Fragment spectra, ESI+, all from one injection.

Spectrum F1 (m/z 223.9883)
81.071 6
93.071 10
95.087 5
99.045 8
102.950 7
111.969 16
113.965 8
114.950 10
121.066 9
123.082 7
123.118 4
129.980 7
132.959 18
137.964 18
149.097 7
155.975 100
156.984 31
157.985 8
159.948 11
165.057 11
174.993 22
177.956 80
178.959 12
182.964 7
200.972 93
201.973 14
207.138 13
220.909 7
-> Reads as inorganic or metal-containing ion. RT 0.1 min.

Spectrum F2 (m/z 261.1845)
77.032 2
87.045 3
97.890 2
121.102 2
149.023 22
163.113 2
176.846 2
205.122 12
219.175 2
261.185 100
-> Tentative composition C17H25O2+. This spectrum alone may not be enough to confirm it. RT 0.2 min.

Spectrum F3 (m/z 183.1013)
81.071 25 C6H9+ loss of C4H6O3
83.087 28 C6H11+ loss of C4H4O3
93.071 20 C7H9+ loss of C3H6O3
95.050 77 C6H7O+ loss of C4H8O2
95.086 48 C7H11+ loss of C3H4O3
97.066 18 C6H9O+ loss of C4H6O2
97.103 21
99.044 32 C5H7O2+ loss of C5H8O
105.035 17 C7H5O+ loss of C3H10O2
109.066 8 C7H9O+ loss of C3H6O2
109.101 31 C8H13+ loss of C2H2O3
111.082 9 C7H11O+ loss of C3H4O2
123.044 100 C7H7O2+ loss of C3H8O
123.081 49 C8H11O+ loss of C2H4O2
123.117 8
125.060 73 C7H9O2+ loss of C3H6O
137.096 33 C9H13O+ loss of CH2O2
140.048 21
147.082 18 C10H11O+ loss of 2 H2O
153.054 62 C8H9O3+ loss of C2H6
155.035 7
155.072 39
155.108 14 C9H15O2+ loss of CO
157.052 17
165.091 49 C10H13O2+ loss of H2O
169.050 29
170.057 93
183.104 19 C10H15O3+ precursor
-> Likely formula C10H14O3 ([M+H]+, ion C10H15O3+). RT 0.4 min.

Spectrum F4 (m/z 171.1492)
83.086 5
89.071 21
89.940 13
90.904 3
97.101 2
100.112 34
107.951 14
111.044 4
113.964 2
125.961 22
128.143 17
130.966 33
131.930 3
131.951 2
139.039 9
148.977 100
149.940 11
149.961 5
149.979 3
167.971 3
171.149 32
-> Tentative composition C9H19N2O+. This scan alone may not settle the call. Much of the strong signal is not assigned to this ion. RT 0.5 min.

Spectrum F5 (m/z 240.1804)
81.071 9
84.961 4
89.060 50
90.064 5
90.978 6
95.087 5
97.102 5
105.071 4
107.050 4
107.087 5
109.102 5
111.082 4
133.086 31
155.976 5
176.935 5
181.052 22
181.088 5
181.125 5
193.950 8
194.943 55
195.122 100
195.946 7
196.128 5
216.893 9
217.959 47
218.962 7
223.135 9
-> Likely formula C10H22O5 ([M+NH4]+, ion C10H26NO5+). RT 0.6 min.

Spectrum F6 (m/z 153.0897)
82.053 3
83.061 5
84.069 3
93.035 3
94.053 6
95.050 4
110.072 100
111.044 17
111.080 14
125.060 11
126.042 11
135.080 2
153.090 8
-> Likely formula C9H12O2 ([M+H]+, ion C9H13O2+). RT 0.3 min.

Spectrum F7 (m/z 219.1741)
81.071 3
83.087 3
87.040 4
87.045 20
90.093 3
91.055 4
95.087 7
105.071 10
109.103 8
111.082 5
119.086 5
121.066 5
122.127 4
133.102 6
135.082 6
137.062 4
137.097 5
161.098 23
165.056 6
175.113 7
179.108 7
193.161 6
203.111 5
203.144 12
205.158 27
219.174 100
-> Ion formula C15H23O+; adduct and structure open. This scan alone may not settle the call. RT 0.4 min.

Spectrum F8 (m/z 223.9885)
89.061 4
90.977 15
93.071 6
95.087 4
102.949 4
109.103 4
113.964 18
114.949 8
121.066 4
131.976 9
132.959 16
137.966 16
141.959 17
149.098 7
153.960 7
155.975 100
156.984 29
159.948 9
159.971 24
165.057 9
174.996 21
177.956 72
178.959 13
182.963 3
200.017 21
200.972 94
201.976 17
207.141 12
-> Reads as inorganic or metal-containing ion. RT 0.6 min.

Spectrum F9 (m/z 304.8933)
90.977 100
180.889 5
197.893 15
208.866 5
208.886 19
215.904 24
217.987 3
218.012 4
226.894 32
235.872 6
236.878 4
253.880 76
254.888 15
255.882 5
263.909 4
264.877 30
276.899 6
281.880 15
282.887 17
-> Reads as inorganic or metal-containing ion. RT 0.6 min.

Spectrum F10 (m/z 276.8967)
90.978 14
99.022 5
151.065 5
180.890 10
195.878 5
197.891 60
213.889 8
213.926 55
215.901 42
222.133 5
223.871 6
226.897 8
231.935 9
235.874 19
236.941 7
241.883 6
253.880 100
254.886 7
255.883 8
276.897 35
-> Reads as inorganic or metal-containing ion. RT 0.6 min.

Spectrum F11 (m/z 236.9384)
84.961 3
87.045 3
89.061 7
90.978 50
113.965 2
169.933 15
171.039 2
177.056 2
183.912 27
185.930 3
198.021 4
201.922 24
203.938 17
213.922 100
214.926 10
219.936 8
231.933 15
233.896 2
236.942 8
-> Reads as inorganic or metal-containing ion. RT 0.6 min.

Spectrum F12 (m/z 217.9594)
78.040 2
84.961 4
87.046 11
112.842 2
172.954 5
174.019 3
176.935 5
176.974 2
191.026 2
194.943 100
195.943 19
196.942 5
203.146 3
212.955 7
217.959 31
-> Reads as inorganic or metal-containing ion. RT 0.6 min.

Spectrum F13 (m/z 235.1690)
81.071 6 C6H9+ loss of C9H14O2
87.045 4 C4H7O2+ loss of C11H16
88.022 5
93.071 6 C7H9+ loss of C8H14O2
95.050 5 C6H7O+ loss of C9H16O
95.087 9 C7H11+ loss of C8H12O2
105.071 4 C8H9+ loss of C7H14O2
119.087 5
121.102 6 C9H13+ loss of C6H10O2
133.103 4
137.097 4 C9H13O+ loss of C6H10O
179.109 18
235.169 100 C15H23O2+ precursor
-> Likely formula C15H22O2 ([M+H]+, ion C15H23O2+). RT 0.2 min.
Candidates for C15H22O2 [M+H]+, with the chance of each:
0.05 3,5-Ditert-butyl-4-hydroxybenzaldehyde, CC(C)(C)c1cc(C=O)cc(C(C)(C)C)c1O
0.05 Polygodial, CC1(C)CCCC2(C)C(C=O)C(C=O)=CCC12
0.90 not listed

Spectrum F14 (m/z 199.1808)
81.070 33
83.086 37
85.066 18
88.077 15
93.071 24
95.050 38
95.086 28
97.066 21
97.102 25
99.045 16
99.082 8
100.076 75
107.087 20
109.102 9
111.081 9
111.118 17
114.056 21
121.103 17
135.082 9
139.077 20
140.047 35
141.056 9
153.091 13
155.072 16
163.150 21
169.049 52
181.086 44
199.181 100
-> Tentative composition C11H23N2O+. This scan alone may not settle the call. RT 0.2 min.

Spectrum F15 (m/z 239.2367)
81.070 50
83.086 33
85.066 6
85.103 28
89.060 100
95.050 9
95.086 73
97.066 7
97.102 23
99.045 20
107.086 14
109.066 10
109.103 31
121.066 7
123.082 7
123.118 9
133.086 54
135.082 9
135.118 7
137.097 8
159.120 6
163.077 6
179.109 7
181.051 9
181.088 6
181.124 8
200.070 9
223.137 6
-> Tentative composition C16H31O+. This spectrum alone may not be enough to confirm it. RT 0.2 min.

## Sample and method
Source given for the study: environmental samples
Mass spectrometer: Q Exactive
Study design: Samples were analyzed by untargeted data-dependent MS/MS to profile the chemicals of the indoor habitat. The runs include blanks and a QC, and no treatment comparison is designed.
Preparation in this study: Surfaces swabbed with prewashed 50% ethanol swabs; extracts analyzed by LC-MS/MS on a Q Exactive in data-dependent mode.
Extract: 50% ethanol swab
Material: surface swab
Setting: roommates apartment
Dataset: MS Human Habitat Group 4
